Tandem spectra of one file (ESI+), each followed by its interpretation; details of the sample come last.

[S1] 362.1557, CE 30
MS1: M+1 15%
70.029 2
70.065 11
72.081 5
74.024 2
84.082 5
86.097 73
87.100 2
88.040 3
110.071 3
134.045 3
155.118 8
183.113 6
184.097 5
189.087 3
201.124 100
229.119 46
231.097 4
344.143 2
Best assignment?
[M+H]+ of C14H23N3O8; a weak lead is Asp-Leu-Asp, CC(C)CC(NC(=O)C(N)CC(=O)O)C(=O)NC(CC(=O)O)C(=O)O or something close to it. Class: Peptidomimetics. Confidence 0.52. RT 204 s.
Peak formulas, by exact mass: 70.065 C4H8N+; 72.081 C4H10N+; 84.082 C5H10N+; 86.097 C5H12N+; 155.118 C8H15N2O+; 183.113 C9H15N2O2+; 184.097 C9H14NO3+; 201.124 C9H17N2O3+; 229.119 C10H17N2O4+
Chance of each structure for C14H23N3O8 [M+H]+: Asp-Ile-Asp, CCC(C)C(NC(=O)C(N)CC(=O)O)C(=O)NC(CC(=O)O)C(=O)O: 0.10; Asp-Leu-Asp, CC(C)CC(NC(=O)C(N)CC(=O)O)C(=O)NC(CC(=O)O)C(=O)O: 0.08; CC(C)CC(NC(=O)CC(N)C(=O)O)C(=O)NC(CC(=O)O)C(=O)O (in silico): 0.04; something else: 0.78

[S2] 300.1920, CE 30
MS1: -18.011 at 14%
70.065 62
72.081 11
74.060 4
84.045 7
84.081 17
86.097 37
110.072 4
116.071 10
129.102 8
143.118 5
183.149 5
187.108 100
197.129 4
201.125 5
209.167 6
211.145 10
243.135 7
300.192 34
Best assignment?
C14H26N3O4+; most likely C14H25N3O4 as [M+H]+. No structure assigned. Confidence 0.97. RT 242 s.
Peak formulas, by exact mass: 70.065 C4H8N+; 72.081 C4H10N+; 84.045 C4H6NO+; 84.081 C5H10N+; 86.097 C5H12N+; 110.072 C5H8N3+; 116.071 C5H10NO2+; 129.102 C6H13N2O+; 143.118 C7H15N2O+; 183.149 C10H19N2O+; 187.108 C8H15N2O3+; 211.145 C11H19N2O2+; 243.135 C11H19N2O4+; 300.192 precursor
Chance of each structure for C14H25N3O4 [M+H]+: Ile-Pro-Ala, CCC(C)C(N)C(=O)N1CCCC1C(=O)NC(C)C(=O)O: 0.16; Leu-Pro-Ala, CC(C)CC(N)C(=O)N1CCCC1C(=O)NC(C)C(=O)O: 0.11; something else: 0.73

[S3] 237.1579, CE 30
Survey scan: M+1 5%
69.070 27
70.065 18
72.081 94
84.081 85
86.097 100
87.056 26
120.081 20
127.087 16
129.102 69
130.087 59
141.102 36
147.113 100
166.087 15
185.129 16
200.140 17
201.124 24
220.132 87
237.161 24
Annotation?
Losses from the precursor: NH3 to 220.132. Small ions: 147.113 C6H15N2O2+, 141.102 C7H13N2O+, 130.087 C6H12NO2+, 129.102 C6H13N2O+, 127.087 C6H11N2O+, 120.081 C8H10N+, 87.056 C3H7N2O+, 86.097 C5H12N+, 84.081 C5H10N+, 72.081 C4H10N+, 70.065 C4H8N+, 69.070 C5H9+. Often a marker: 120.081 (phenylalanine immonium), 86.097 (leucine or isoleucine immonium), 84.081 (lysine or pipecolate immonium); isomers are possible. RT 230 s.

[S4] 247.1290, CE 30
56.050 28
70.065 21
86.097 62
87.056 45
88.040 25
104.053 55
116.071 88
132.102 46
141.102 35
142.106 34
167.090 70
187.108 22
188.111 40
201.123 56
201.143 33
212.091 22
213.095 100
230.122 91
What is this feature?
C10H19N2O5+; most likely C10H18N2O5 as [M+H]+. No structure assigned. This scan alone may not settle the call. Confidence 0.93. The spectrum may be mixed. RT 219 s.
Peak formulas, by exact mass: 56.050 C3H6N+; 70.065 C4H8N+; 86.097 C5H12N+; 87.056 C3H7N2O+; 88.040 C3H6NO2+; 116.071 C5H10NO2+; 132.102 C6H14NO2+; 141.102 C7H13N2O+; 187.108 C8H15N2O3+; 201.123 C9H17N2O3+; 212.091 C10H14NO4+
Chance of each structure for C10H18N2O5 [M+H]+: Asp-Ile, CCC(C)C(NC(=O)C(N)CC(=O)O)C(=O)O: 0.25; aspartylleucine, CC(C)CC(NC(=O)C(N)CC(=O)O)C(=O)O: 0.24; something else: 0.51

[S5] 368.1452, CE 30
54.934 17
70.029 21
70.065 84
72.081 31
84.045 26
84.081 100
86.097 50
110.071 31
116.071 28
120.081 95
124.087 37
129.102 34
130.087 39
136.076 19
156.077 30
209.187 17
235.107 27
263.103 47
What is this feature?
[M+H]+ of C16H21N3O7; a weak lead is Phe-Asp-Ser, NC(Cc1ccccc1)C(=O)NC(CC(=O)O)C(=O)NC(CO)C(=O)O or something close to it. Class: Polypeptides. This scan alone may not settle the call. Confidence 0.70. The spectrum may be mixed. RT 213 s.
Peak formulas, by exact mass: 70.029 C3H4NO+; 70.065 C4H8N+; 72.081 C4H10N+; 84.045 C4H6NO+; 84.081 C5H10N+; 86.097 C5H12N+; 110.071 C5H8N3+; 116.071 C5H10NO2+; 120.081 C8H10N+; 124.087 C6H10N3+; 129.102 C6H13N2O+; 130.087 C6H12NO2+; 136.076 C8H10NO+; 156.077 C6H10N3O2+; 235.107 C12H15N2O3+; 263.103 C13H15N2O4+
Chance of each structure for C16H21N3O7 [M+H]+: Phe-Asp-Ser, NC(Cc1ccccc1)C(=O)NC(CC(=O)O)C(=O)NC(CO)C(=O)O: 0.70; something else: 0.30

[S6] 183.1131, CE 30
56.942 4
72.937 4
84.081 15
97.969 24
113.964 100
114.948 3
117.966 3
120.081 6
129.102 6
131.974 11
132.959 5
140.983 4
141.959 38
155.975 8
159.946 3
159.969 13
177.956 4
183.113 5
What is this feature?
Small ions: 129.102 C6H13N2O+, 120.081 C8H10N+, 84.081 C5H10N+. The spectrum may be mixed. RT 225 s.

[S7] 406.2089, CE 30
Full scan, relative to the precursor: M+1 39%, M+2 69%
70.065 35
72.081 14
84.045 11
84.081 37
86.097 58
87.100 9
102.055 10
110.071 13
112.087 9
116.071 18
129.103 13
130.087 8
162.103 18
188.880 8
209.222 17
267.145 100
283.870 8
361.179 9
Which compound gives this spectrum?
Small ions: 162.103 C9H12N3+, 129.103 C6H13N2O+, 116.071 C5H10NO2+, 112.087 C5H10N3+, 110.071 C5H8N3+, 102.055 C4H8NO2+, 86.097 C5H12N+, 84.081 C5H10N+, 72.081 C4H10N+, 70.065 C4H8N+. Often a marker: 86.097 (leucine or isoleucine immonium), 84.081 (lysine or pipecolate immonium), 70.065 (proline immonium); isomers are possible. Ranked ion formulas (unconfirmed): C19H28N5O5+ (score 0.13, explains 73%). RT 242 s.

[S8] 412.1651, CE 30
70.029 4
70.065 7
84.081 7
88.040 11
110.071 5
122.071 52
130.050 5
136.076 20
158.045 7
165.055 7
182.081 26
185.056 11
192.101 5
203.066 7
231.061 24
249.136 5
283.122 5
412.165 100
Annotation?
Small ions: 136.076 C8H10NO+, 130.050 C5H8NO3+, 122.071 C6H8N3+, 110.071 C5H8N3+, 88.040 C3H6NO2+, 84.081 C5H10N+, 70.065 C4H8N+, 70.029 C3H4NO+. Often a marker: 136.076 (tyrosine immonium); isomers are possible. The spectrum may be mixed. RT 214 s.

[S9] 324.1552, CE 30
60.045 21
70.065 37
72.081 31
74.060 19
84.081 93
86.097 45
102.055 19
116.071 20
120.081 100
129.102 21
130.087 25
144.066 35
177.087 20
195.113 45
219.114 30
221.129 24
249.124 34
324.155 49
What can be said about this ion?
[M+H]+ of C15H21N3O5; a weak lead is Phe-Ala-Ser, CC(NC(=O)C(N)Cc1ccccc1)C(=O)NC(CO)C(=O)O or something close to it. Confidence 0.65. The spectrum may be mixed. RT 204 s.
Peak formulas, by exact mass: 60.045 C2H6NO+; 70.065 C4H8N+; 72.081 C4H10N+; 74.060 C3H8NO+; 84.081 C5H10N+; 86.097 C5H12N+; 102.055 C4H8NO2+; 116.071 C5H10NO2+; 120.081 C8H10N+; 129.102 C6H13N2O+; 130.087 C6H12NO2+; 144.066 C6H10NO3+; 177.087 C6H13N2O4+; 195.113 C10H15N2O2+; 219.114 C12H15N2O2+; 221.129 C12H17N2O2+; 249.124 C13H17N2O3+; 324.155 precursor

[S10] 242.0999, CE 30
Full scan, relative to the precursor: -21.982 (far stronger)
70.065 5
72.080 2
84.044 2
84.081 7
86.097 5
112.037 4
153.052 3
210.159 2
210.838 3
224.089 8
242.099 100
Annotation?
Tentatively pantothenic acid, CC(C)(CO)C(O)C(=O)NCCC(=O)O (C9H17NO5, [M+Na]+). Confidence 0.61. RT 209 s.
Peak formulas, by exact mass: 70.065 C4H8N+; 72.080 C4H10N+; 84.044 C4H6NO+; 84.081 C5H10N+; 86.097 C5H12N+; 112.037 C3H7NNaO2+; 153.052 C6H10NaO3+; 224.089 C9H15NNaO4+; 242.099 precursor
Chance of each structure for C9H17NO5 [M+Na]+: pantothenic acid, CC(C)(CO)C(O)C(=O)NCCC(=O)O: 0.61; something else: 0.39

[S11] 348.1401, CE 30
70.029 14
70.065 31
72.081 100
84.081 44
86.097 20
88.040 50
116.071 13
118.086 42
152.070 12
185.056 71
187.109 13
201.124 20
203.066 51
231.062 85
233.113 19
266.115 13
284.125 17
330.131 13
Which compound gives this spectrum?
[M+H]+ of C13H21N3O8; a weak lead is Asp-Asp-Val, CC(C)C(NC(=O)C(CC(=O)O)NC(=O)C(N)CC(=O)O)C(=O)O or something close to it. Confidence 0.53. RT 213 s.
Peak formulas, by exact mass: 70.029 C3H4NO+; 70.065 C4H8N+; 72.081 C4H10N+; 84.081 C5H10N+; 86.097 C5H12N+; 88.040 C3H6NO2+; 116.071 C5H10NO2+; 118.086 C5H12NO2+; 152.070 C8H10NO2+; 185.056 C7H9N2O4+; 201.124 C9H17N2O3+; 203.066 C7H11N2O5+; 231.062 C8H11N2O6+; 233.113 C9H17N2O5+; 284.125 C12H18N3O5+; 330.131 C13H20N3O7+
Chance of each structure for C13H21N3O8 [M+H]+: Asp-Asp-Val, CC(C)C(NC(=O)C(CC(=O)O)NC(=O)C(N)CC(=O)O)C(=O)O: 0.53; something else: 0.47

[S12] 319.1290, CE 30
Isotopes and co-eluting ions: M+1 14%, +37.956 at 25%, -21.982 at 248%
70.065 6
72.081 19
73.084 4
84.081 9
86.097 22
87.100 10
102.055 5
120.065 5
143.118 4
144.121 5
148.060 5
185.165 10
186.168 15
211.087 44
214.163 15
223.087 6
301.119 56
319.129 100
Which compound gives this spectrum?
C16H19N2O5+; most likely C16H18N2O5 as [M+H]+. No structure assigned. This scan alone may not settle the call. Confidence 0.75. RT 206 s.
Peak formulas, by exact mass: 70.065 C4H8N+; 72.081 C4H10N+; 84.081 C5H10N+; 86.097 C5H12N+; 102.055 C4H8NO2+; 120.065 C4H10NO3+; 148.060 C5H10NO4+; 211.087 C13H11N2O+; 223.087 C14H11N2O+; 301.119 C16H17N2O4+; 319.129 precursor
Chance of each structure for C16H18N2O5 [M+H]+: 1-(9H-pyrido[3,4-b]indol-1-yl)pentane-1,2,3,4,5-pentol, OCC(O)C(O)C(O)C(O)c1nccc2c1[nH]c1ccccc12 (in silico): 0.08; OCc1cc2c([nH]c3ccccc32)c(C(O)C(O)C(O)CO)n1: 0.04; 1-(1H-perimidin-2-yl)pentane-1,2,3,4,5-pentol, OCC(O)C(O)C(O)C(O)C1=Nc2cccc3cccc(c23)N1: 0.03; something else: 0.85

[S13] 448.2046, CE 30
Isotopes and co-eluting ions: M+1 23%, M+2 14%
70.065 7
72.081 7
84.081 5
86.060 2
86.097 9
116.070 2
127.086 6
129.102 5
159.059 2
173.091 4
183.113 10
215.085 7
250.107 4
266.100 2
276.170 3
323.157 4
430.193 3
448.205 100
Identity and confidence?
Small ions: 129.102 C6H13N2O+, 127.086 C6H11N2O+, 116.070 C5H10NO2+, 86.097 C5H12N+, 86.060 C4H8NO+, 84.081 C5H10N+, 72.081 C4H10N+, 70.065 C4H8N+. Often a marker: 86.097 (leucine or isoleucine immonium), 84.081 (lysine or pipecolate immonium), 70.065 (proline immonium); isomers are possible. Ranked ion formulas (unconfirmed): C17H30N5O9+ (score 0.20, explains 96%). RT 215 s.

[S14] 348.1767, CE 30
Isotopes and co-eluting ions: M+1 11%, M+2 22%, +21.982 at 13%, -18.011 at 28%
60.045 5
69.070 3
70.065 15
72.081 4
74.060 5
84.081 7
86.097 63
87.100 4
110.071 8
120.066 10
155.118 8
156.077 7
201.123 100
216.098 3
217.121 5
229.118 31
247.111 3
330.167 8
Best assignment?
[M+H]+ of C14H25N3O7; a weak lead is Ile-Asp-Thr, CCC(C)C(N)C(=O)NC(CC(=O)O)C(=O)NC(C(=O)O)C(C)O or something close to it. Class: Polypeptides. Confidence 0.51. RT 231 s.
Peak formulas, by exact mass: 60.045 C2H6NO+; 70.065 C4H8N+; 72.081 C4H10N+; 74.060 C3H8NO+; 84.081 C5H10N+; 86.097 C5H12N+; 110.071 C5H8N3+; 120.066 C4H10NO3+; 155.118 C8H15N2O+; 156.077 C6H10N3O2+; 201.123 C9H17N2O3+; 229.118 C10H17N2O4+; 330.167 C14H24N3O6+
Chance of each structure for C14H25N3O7 [M+H]+: Ile-Asp-Thr, CCC(C)C(N)C(=O)NC(CC(=O)O)C(=O)NC(C(=O)O)C(C)O: 0.20; Leu-Asp-Thr, CC(C)CC(N)C(=O)NC(CC(=O)O)C(=O)NC(C(=O)O)C(C)O: 0.05; something else: 0.75

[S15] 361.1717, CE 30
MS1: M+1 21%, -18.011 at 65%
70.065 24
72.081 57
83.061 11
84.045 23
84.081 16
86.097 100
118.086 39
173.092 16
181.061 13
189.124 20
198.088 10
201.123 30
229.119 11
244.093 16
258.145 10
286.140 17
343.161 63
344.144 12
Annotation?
[M+H]+ of C14H24N4O7; a weak lead is Gln-Asp-Val, CC(C)C(NC(=O)C(CC(=O)O)NC(=O)C(N)CCC(N)=O)C(=O)O or something close to it. Confidence 0.51. RT 211 s.
Peak formulas, by exact mass: 70.065 C4H8N+; 72.081 C4H10N+; 83.061 C4H7N2+; 84.045 C4H6NO+; 84.081 C5H10N+; 86.097 C5H12N+; 118.086 C5H12NO2+; 173.092 C7H13N2O3+; 181.061 C8H9N2O3+; 189.124 C8H17N2O3+; 198.088 C8H12N3O3+; 201.123 C9H17N2O3+; 229.119 C10H17N2O4+; 244.093 C9H14N3O5+; 258.145 C11H20N3O4+; 286.140 C12H20N3O5+; 343.161 C14H23N4O6+
Chance of each structure for C14H24N4O7 [M+H]+: Gln-Asp-Val, CC(C)C(NC(=O)C(CC(=O)O)NC(=O)C(N)CCC(N)=O)C(=O)O: 0.35; something else: 0.65

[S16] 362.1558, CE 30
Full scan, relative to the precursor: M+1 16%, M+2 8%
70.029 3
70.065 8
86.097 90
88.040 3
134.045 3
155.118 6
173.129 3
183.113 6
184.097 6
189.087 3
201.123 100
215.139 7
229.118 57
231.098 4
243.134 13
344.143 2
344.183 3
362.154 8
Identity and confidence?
[M+H]+ of C14H23N3O8; a weak lead is Asp-Leu-Asp, CC(C)CC(NC(=O)C(N)CC(=O)O)C(=O)NC(CC(=O)O)C(=O)O or something close to it. Class: Peptidomimetics. Confidence 0.52. RT 216 s.
Peak formulas, by exact mass: 70.065 C4H8N+; 86.097 C5H12N+; 155.118 C8H15N2O+; 183.113 C9H15N2O2+; 184.097 C9H14NO3+; 201.123 C9H17N2O3+; 215.139 C10H19N2O3+; 229.118 C10H17N2O4+; 243.134 C11H19N2O4+; 362.154 precursor
Chance of each structure for C14H23N3O8 [M+H]+: Asp-Ile-Asp, CCC(C)C(NC(=O)C(N)CC(=O)O)C(=O)NC(CC(=O)O)C(=O)O: 0.10; Asp-Leu-Asp, CC(C)CC(NC(=O)C(N)CC(=O)O)C(=O)NC(CC(=O)O)C(=O)O: 0.08; CC(C)CC(NC(=O)CC(N)C(=O)O)C(=O)NC(CC(=O)O)C(=O)O (in silico): 0.04; something else: 0.78

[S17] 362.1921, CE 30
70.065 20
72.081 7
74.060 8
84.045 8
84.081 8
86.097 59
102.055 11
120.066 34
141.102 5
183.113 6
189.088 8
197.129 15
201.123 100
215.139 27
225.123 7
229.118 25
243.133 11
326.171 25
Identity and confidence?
C15H28N3O7+; most likely C15H27N3O7 as [M+H]+. No structure assigned. Class: Polypeptides. This scan alone may not settle the call. Confidence 0.92. The spectrum may be mixed. RT 211 s.
Peak formulas, by exact mass: 70.065 C4H8N+; 72.081 C4H10N+; 74.060 C3H8NO+; 84.045 C4H6NO+; 84.081 C5H10N+; 86.097 C5H12N+; 102.055 C4H8NO2+; 120.066 C4H10NO3+; 141.102 C7H13N2O+; 183.113 C9H15N2O2+; 189.088 C7H13N2O4+; 197.129 C10H17N2O2+; 201.123 C9H17N2O3+; 215.139 C10H19N2O3+; 225.123 C11H17N2O3+; 229.118 C10H17N2O4+; 243.133 C11H19N2O4+; 326.171 C15H24N3O5+
Chance of each structure for C15H27N3O7 [M+H]+: Leu-Glu-Thr, CC(C)CC(N)C(=O)NC(CCC(=O)O)C(=O)NC(C(=O)O)C(C)O: 0.11; Ile-Glu-Thr, CCC(C)C(N)C(=O)NC(CCC(=O)O)C(=O)NC(C(=O)O)C(C)O: 0.06; something else: 0.83

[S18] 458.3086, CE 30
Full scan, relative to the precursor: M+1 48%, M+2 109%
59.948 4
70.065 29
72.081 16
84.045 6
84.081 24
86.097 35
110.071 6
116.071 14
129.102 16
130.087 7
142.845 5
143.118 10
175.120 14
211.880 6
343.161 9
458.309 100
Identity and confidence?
C20H40N7O5+; most likely C20H39N7O5 as [M+H]+. No structure assigned. Class: Polypeptides. This scan alone may not settle the call. Confidence 0.92. RT 221 s.
Peak formulas, by exact mass: 70.065 C4H8N+; 72.081 C4H10N+; 84.045 C4H6NO+; 84.081 C5H10N+; 86.097 C5H12N+; 110.071 C5H8N3+; 116.071 C5H10NO2+; 129.102 C6H13N2O+; 130.087 C6H12NO2+; 143.118 C7H15N2O+; 175.120 C6H15N4O2+; 458.309 precursor

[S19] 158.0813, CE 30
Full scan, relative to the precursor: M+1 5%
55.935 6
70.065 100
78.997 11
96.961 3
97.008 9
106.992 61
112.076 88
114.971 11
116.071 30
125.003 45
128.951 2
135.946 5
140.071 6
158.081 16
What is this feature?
[M+H]+ of C7H11NO3, probably N-acetylproline, CC(=O)N1CCCC1C(=O)O. Class: Carboxylic acids and derivatives. Confidence 0.78. RT 203 s.
Peak formulas, by exact mass: 70.065 C4H8N+ pyrrolinium (proline/pyrrolidine immonium); 112.076 C6H10NO+; 116.071 C5H10NO2+; 140.071 C7H10NO2+; 158.081 precursor
Chance of each structure for C7H11NO3 [M+H]+: N-acetylproline, CC(=O)N1CCCC1C(=O)O: 0.78; 2-acetamidopent-4-enoic acid, C=CCC(NC(C)=O)C(=O)O: 0.03; something else: 0.19

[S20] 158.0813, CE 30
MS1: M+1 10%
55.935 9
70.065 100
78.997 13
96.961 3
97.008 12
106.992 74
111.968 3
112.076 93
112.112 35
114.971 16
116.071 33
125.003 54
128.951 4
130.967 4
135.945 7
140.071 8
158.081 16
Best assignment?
[M+H]+ of C7H11NO3, probably N-acetylproline, CC(=O)N1CCCC1C(=O)O. Class: Carboxylic acids and derivatives. Confidence 0.77. RT 213 s.
Peak formulas, by exact mass: 70.065 C4H8N+ pyrrolinium (proline/pyrrolidine immonium); 112.076 C6H10NO+; 116.071 C5H10NO2+; 140.071 C7H10NO2+; 158.081 precursor
Chance of each structure for C7H11NO3 [M+H]+: N-acetylproline, CC(=O)N1CCCC1C(=O)O: 0.77; 2-acetamidopent-4-enoic acid, C=CCC(NC(C)=O)C(=O)O: 0.03; something else: 0.20

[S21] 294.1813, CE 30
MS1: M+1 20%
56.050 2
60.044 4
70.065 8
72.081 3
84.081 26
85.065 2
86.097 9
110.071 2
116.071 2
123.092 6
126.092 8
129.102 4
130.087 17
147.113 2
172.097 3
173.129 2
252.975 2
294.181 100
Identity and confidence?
Ion formula probably C15H24N3O3+. Class: Carboxylic acids and derivatives. Confidence 0.71. RT 206 s.
Peak formulas, by exact mass: 56.050 C3H6N+; 60.044 C2H6NO+; 70.065 C4H8N+; 72.081 C4H10N+; 84.081 C5H10N+; 85.065 C5H9O+; 86.097 C5H12N+; 110.071 C5H8N3+; 116.071 C5H10NO2+; 123.092 C7H11N2+; 126.092 C7H12NO+; 129.102 C6H13N2O+; 130.087 C6H12NO2+; 147.113 C6H15N2O2+; 172.097 C8H14NO3+; 173.129 C8H17N2O2+; 294.181 precursor
Chance of each structure for C15H24N3O3 [M]+: CC(=O)NC(CCCC[n+]1ccc(N(C)C)cc1)C(=O)O (in silico): 0.14; something else: 0.86

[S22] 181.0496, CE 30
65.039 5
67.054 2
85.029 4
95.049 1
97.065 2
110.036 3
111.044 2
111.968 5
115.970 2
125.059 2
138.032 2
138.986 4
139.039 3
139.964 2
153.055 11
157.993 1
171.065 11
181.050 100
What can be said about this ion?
[M+H-H2O]+ of C9H10O5; a weak lead is Syringic acid, COc1cc(C(=O)O)cc(OC)c1O or something close to it. Confidence 0.67. RT 203 s.
Peak formulas, by exact mass: 65.039 C5H5+; 67.054 C5H7+; 85.029 C4H5O2+; 95.049 C6H7O+; 97.065 C6H9O+; 110.036 C6H6O2+•; 111.044 C6H7O2+; 125.059 C7H9O2+; 138.032 C7H6O3+•; 139.039 C7H7O3+; 153.055 C8H9O3+; 181.050 precursor
Chance of each structure for C9H10O5 [M+H-H2O]+: Syringic acid, COc1cc(C(=O)O)cc(OC)c1O: 0.43; 3-Hydroxy-4,5-dimethoxybenzoic acid, COc1cc(C(=O)O)cc(O)c1OC: 0.04; something else: 0.53

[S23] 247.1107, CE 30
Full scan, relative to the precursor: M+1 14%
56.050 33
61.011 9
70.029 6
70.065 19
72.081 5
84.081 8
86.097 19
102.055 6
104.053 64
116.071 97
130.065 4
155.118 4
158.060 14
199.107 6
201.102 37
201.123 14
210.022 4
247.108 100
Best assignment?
Small ions: 116.071 C5H10NO2+, 102.055 C4H8NO2+, 86.097 C5H12N+, 84.081 C5H10N+, 72.081 C4H10N+, 70.065 C4H8N+, 70.029 C3H4NO+, 56.050 C3H6N+. Often a marker: 86.097 (leucine or isoleucine immonium), 70.065 (proline immonium); isomers are possible. RT 227 s.

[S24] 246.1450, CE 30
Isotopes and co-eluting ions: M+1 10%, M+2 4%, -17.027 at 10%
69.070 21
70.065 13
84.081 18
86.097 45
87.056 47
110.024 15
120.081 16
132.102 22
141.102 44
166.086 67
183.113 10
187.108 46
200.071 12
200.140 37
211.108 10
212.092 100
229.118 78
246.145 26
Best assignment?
C10H20N3O4+; most likely C10H19N3O4 as [M+H]+. No structure assigned. Class: Carboxylic acids and derivatives. Confidence 0.98. RT 222 s.
Peak formulas, by exact mass: 69.070 C5H9+; 70.065 C4H8N+; 84.081 C5H10N+; 86.097 C5H12N+; 87.056 C3H7N2O+; 110.024 C5H4NO2+; 120.081 C8H10N+; 132.102 C6H14NO2+; 141.102 C7H13N2O+; 166.086 C9H12NO2+; 183.113 C9H15N2O2+; 187.108 C8H15N2O3+; 200.140 C9H18N3O2+; 211.108 C10H15N2O3+; 229.118 C10H17N2O4+; 246.145 precursor
Chance of each structure for C10H19N3O4 [M+H]+: Asparaginyl-Isoleucine, CCC(C)C(NC(=O)C(N)CC(N)=O)C(=O)O: 0.18; Asn-Leu, CC(C)CC(NC(=O)C(N)CC(N)=O)C(=O)O: 0.04; something else: 0.78

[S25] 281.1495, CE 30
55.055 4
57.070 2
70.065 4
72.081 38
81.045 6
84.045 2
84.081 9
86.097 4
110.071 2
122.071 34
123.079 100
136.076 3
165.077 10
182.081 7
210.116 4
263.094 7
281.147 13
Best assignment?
Ion formula probably C14H21N2O4+. This scan alone may not settle the call. The spectrum may be mixed. RT 204 s.

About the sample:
Instrument: Thermo Q Exactive Orbitrap
Preparation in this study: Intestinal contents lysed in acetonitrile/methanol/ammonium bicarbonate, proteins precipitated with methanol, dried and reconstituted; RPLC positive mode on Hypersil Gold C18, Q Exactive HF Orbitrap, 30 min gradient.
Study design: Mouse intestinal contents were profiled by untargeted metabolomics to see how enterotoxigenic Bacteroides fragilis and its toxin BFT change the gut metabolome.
Run type: pooled QC
This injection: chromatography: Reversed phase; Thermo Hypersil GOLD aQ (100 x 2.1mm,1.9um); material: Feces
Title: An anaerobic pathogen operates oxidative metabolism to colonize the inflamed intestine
